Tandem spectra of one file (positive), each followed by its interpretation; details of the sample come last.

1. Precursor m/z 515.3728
- vs (60-100%): 191.1793 [C14H23+]
- s (25-60%): 147.1169 [C11H15+], 173.1328 [C13H17+], 187.1479 [C14H19+], 189.1636 [C14H21+], 205.1587 [C14H21O+], 395.3336, 515.3692 [C32H51O5+ precursor]
- m (5-25%): 95.0856 [C7H11+], 109.1012 [C8H13+], 121.1008 [C9H13+], 133.1010 [C10H13+], 135.1169 [C10H15+], 161.1328 [C12H17+], 175.1482 [C13H19+], 203.1795 [C15H23+], 247.1689 [C16H23O2+], 377.3208 [C28H41+]
-> Ion C32H51O5+, likely [M+H]+ of C32H50O5; structure open. Elutes at 6.9 min.
Structure candidates for C32H50O5 [M+H]+, most likely first: COC(=O)C12CCC(C(C)=O)C1C1CCC3C4(C)CCC(OC(C)=O)C(C)(C)C4CCC3(C)C1(C)CC2, p=13% | something else, p=87%

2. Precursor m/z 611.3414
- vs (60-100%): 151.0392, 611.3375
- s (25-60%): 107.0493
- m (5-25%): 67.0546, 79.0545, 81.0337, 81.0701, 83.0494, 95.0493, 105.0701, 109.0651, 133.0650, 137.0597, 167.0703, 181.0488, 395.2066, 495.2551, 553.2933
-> Fragments with one fitting formula: 109.0651 C7H9O+, 107.0493 C7H7O+, 105.0701 C8H9+, 95.0493 C6H7O+, 83.0494 C5H7O+, 81.0701 C6H9+, 81.0337 C5H5O+, 79.0545 C6H7+, 67.0546 C5H7+. Elutes at 3.4 min.

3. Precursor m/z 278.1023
- vs (60-100%): 278.1021 [C14H16NO5+ precursor]
- m (5-25%): 169.0734 [C8H11NO3+•]
- w (0-5%): 87.0438 [C4H7O2+], 108.0443 [C6H6NO+], 109.0527 [C6H7NO+•], 204.0659 [C11H10NO3+ (C3H6O2 lost)], 206.0443 [C10H8NO4+ (C4H8O lost)], 211.0215, 218.0809 [C12H12NO3+ (C2H4O2 lost)], 220.0594, 236.9408, 236.9996, 246.0737, 254.9515, 255.0102, 260.0945, 260.1266, 261.0987 [C14H15NO4+•]
-> Ion formula probably C14H16NO5+. Elutes at 0.5 min.

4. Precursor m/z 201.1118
- vs (60-100%): 169.0132
- s (25-60%): 201.1081
- m (5-25%): 71.0495 [C4H7O+], 81.0700 [C6H9+], 95.0492 [C6H7O+], 95.0858 [C7H11+], 99.0439 [C5H7O2+], 99.0805 [C6H11O+], 119.0859 [C9H11+ (CH6O4 lost)], 123.0803 [C8H11O+ (C2H6O3 lost)], 137.0963 [C9H13O+ (CH2O2 + H2O lost)], 140.1071, 141.0909 [C8H13O2+ (C2H4O2 lost)], 155.1068 [C9H15O2+ (CH2O2 lost)], 165.0913 [C10H13O2+ (2 H2O lost)], 173.0959, 173.1328, 183.1011 [C10H15O3+ (H2O lost)]
-> Ion formula probably C10H17O4+. Elutes at 1.3 min.

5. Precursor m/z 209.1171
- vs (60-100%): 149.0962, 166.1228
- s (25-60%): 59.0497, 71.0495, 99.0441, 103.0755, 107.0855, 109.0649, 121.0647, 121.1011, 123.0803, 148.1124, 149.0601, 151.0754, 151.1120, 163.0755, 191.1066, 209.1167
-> Neutral losses: H2O to 191.1066, C2H6O to 163.0755, C2H4O2 to 149.0962. Fragments with one fitting formula: 151.1120 C10H15O+, 149.0962 C10H13O+, 148.1124 C10H14N+, 123.0803 C8H11O+, 121.1011 C9H13+, 121.0647 C8H9O+, 109.0649 C7H9O+, 107.0855 C8H11+, 103.0755 C5H11O2+, 99.0441 C5H7O2+, 71.0495 C4H7O+, 59.0497 C3H7O+. Elutes at 1.1 min.

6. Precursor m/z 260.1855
- vs (60-100%): 201.1123 [C10H17O4+ (C3H9N lost)]
- s (25-60%): 260.1866 [C13H26NO4+ precursor]
- m (5-25%): 69.0706 [C5H9+], 139.0754 [C8H11O2+], 157.0856 [C8H13O3+], 167.8767, 183.1016 [C10H15O3+ (C3H11NO lost)], 219.0645, 226.7417
-> Ion formula probably C13H26NO4+. Elutes at 1.9 min.

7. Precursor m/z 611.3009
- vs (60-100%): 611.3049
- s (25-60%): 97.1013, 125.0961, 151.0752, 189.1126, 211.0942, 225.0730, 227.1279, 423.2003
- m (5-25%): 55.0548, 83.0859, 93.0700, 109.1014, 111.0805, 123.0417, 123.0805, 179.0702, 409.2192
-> Candidate ion formulas, none certain: C33H48NaO7S+, score 0.27. Fragments with one fitting formula: 125.0961 C8H13O+, 123.0805 C8H11O+, 111.0805 C7H11O+, 109.1014 C8H13+, 97.1013 C7H13+, 93.0700 C7H9+, 83.0859 C6H11+. Elutes at 4.3 min.

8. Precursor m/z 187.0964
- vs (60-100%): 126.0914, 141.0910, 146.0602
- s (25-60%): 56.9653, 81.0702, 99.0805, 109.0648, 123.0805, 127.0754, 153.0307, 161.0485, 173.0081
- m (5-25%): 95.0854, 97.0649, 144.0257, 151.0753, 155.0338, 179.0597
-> Ion C9H15O4+, likely [M+H]+ of C9H14O4; structure open. Elutes at 0.8 min.

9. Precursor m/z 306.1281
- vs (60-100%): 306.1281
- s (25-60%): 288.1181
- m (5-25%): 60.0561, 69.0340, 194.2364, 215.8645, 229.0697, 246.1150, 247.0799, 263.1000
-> Neutral losses: H2O to 288.1181. Fragments with one fitting formula: 69.0340 C4H5O+. Elutes at 0.7 min.

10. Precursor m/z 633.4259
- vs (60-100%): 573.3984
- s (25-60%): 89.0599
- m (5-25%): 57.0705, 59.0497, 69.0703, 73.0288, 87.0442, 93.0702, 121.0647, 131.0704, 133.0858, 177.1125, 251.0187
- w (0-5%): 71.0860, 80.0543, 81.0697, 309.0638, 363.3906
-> Fragments with one fitting formula: 133.0858 C6H13O3+, 131.0704 C6H11O3+, 121.0647 C8H9O+, 93.0702 C7H9+, 89.0599 C4H9O2+, 87.0442 C4H7O2+, 73.0288 C3H5O2+, 69.0703 C5H9+, 59.0497 C3H7O+, 57.0705 C4H9+. Often a marker: 133.0858 (polyethylene glycol unit), 89.0599 (polyethylene glycol unit); isomers are possible. Elutes at 5.4 min.

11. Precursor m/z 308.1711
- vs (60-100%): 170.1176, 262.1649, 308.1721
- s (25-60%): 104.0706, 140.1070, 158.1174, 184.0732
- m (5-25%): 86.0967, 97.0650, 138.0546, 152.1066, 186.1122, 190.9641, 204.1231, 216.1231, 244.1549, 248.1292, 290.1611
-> Neutral losses: CH2O2 to 262.1649, CH2O2 + H2O to 244.1549. Fragments with one fitting formula: 170.1176 C9H16NO2+, 158.1174 C8H16NO2+, 140.1070 C8H14NO+, 104.0706 C4H10NO2+, 97.0650 C6H9O+, 86.0967 C5H12N+. Elutes at 0.5 min.

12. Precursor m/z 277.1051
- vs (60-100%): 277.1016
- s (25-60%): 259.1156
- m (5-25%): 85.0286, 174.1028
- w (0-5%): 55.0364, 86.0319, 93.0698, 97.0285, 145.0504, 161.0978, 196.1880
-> Fragments with one fitting formula: 174.1028 C10H12N3+, 97.0285 C5H5O2+, 93.0698 C7H9+, 85.0286 C4H5O2+. Elutes at 0.7 min.

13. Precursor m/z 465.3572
- vs (60-100%): 209.1174 [C12H17O3+], 465.3585 [C28H49O5+ precursor]
- s (25-60%): 89.0598, 149.0965 [C10H13O+]
- m (5-25%): 57.0703 [C4H9+], 59.0497 [C3H7O+], 69.0703 [C5H9+], 81.0701 [C6H9+], 87.0443 [C4H7O2+], 95.0854 [C7H11+], 107.0854 [C8H11+], 109.1011 [C8H13+], 125.0600 [C7H9O2+], 133.0858, 145.1011 [C11H13+], 163.1116 [C11H15O+], 191.1067 [C12H15O2+], 352.1697
-> Ion C28H49O5+, likely [M+H]+ of C28H48O5; structure open. Elutes at 7.0 min.

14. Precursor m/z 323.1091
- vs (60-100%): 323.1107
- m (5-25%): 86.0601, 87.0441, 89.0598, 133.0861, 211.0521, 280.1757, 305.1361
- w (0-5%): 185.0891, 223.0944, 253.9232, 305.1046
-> Fragments with one fitting formula: 133.0861 C6H13O3+, 89.0598 C4H9O2+, 87.0441 C4H7O2+, 86.0601 C4H8NO+. Often a marker: 133.0861 (polyethylene glycol unit), 89.0598 (polyethylene glycol unit); isomers are possible. Elutes at 1.3 min.

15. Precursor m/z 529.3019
- vs (60-100%): 97.1013 [C7H13+], 125.0962 [C8H13O+], 189.1122 [C9H17O4+]
- s (25-60%): 69.0703 [C5H9+], 83.0857 [C6H11+], 111.0805 [C7H11O+], 143.0704 [C7H11O3+], 175.0968 [C8H15O4+], 227.1280 [C12H19O4+]
- m (5-25%): 55.0548 [C4H7+], 81.0702 [C6H9+], 107.0857 [C8H11+], 115.0757 [C6H11O2+], 125.0599 [C7H9O2+], 153.0914 [C9H13O2+], 171.1018 [C9H15O3+], 341.1971 [C18H29O6+], 369.2281 [C20H33O6+]
-> Ion formula probably C27H45O10+. Another ion of the same compound would help confirm this. Elutes at 4.4 min.

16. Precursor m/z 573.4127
- vs (60-100%): 317.1725 [C17H26NaO4+]
- m (5-25%): 317.2070, 573.4124 [C33H58NaO6+ precursor]
- w (0-5%): 59.0495, 61.0890, 111.8598, 131.9132, 248.1220, 282.1265, 480.6820
-> Ion formula probably C33H58NaO6+. This scan alone may not settle the call. Elutes at 7.5 min.

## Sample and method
Organism: Homo sapiens
Instrument: Q Exactive
Clinical group: Staphylococcus aureus device infection
Method: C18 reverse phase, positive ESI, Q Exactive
Extract: methanol-water (4:1)
Material: saliva swab
Treatment: bacteriophage therapy with antibiotics
Time: day 13
Data set: Bacteriophage
Accession: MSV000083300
